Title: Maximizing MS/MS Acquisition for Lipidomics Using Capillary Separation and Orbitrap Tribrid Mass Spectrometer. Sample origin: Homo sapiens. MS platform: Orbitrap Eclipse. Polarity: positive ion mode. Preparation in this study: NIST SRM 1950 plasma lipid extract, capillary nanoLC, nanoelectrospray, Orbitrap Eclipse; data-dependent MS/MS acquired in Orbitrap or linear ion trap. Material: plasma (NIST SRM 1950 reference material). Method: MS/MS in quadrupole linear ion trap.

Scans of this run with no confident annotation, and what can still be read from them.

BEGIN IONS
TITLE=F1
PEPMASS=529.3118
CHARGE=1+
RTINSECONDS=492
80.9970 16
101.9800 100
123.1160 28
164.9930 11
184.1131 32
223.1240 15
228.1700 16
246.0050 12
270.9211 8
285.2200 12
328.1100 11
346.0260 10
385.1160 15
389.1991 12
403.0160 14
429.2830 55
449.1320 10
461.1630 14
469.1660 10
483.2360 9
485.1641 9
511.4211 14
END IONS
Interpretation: No confident match or formula.

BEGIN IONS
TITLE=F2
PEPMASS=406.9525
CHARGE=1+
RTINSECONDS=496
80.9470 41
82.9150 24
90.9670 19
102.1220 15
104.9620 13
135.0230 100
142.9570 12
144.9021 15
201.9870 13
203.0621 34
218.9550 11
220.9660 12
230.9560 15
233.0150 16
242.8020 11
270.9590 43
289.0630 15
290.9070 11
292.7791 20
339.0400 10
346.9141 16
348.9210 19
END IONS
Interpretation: Reads as inorganic or metal-containing ion. Estimated probability 0.65.

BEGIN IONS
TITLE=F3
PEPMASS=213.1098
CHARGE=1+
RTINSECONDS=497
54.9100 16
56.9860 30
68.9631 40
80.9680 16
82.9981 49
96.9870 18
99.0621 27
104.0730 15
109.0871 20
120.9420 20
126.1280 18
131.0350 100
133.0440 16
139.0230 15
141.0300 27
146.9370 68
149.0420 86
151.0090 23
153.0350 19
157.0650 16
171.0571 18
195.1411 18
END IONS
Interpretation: Unassigned.

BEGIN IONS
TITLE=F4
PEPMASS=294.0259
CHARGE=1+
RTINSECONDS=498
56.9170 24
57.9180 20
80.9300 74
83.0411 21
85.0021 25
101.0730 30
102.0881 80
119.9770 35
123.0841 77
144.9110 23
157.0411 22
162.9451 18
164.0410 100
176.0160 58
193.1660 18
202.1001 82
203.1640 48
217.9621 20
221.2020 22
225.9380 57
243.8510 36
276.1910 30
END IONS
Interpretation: Unassigned.

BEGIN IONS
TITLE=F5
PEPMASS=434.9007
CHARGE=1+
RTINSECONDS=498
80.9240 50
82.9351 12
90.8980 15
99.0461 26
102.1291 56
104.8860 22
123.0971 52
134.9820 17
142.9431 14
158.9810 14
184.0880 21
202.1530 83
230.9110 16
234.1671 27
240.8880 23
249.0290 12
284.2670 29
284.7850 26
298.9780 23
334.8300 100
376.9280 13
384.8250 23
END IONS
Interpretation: Reads as inorganic or metal-containing ion. Estimated probability 0.65.

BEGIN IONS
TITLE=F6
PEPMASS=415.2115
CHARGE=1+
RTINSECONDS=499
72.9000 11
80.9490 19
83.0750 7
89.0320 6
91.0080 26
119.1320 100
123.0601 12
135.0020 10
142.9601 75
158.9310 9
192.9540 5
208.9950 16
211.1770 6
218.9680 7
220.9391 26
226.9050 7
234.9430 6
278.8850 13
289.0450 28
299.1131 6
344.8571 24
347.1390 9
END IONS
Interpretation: Ion formula probably C24H31O6+. This scan alone may not settle the call. Some main peaks are unassigned, so the spectrum may be mixed.

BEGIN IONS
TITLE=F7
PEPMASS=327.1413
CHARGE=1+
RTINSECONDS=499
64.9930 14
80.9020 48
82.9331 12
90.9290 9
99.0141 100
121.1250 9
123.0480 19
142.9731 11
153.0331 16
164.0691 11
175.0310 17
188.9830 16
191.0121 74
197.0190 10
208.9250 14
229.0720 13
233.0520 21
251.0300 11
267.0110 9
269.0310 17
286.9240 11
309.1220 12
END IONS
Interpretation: Not annotated.

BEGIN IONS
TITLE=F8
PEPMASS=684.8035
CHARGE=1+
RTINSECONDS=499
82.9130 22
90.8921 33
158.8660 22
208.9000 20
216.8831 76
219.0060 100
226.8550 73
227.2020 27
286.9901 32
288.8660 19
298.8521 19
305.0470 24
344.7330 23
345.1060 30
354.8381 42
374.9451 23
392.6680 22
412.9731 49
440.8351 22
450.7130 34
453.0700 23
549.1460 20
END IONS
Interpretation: Reads as inorganic or metal-containing ion. Estimated probability 0.65.
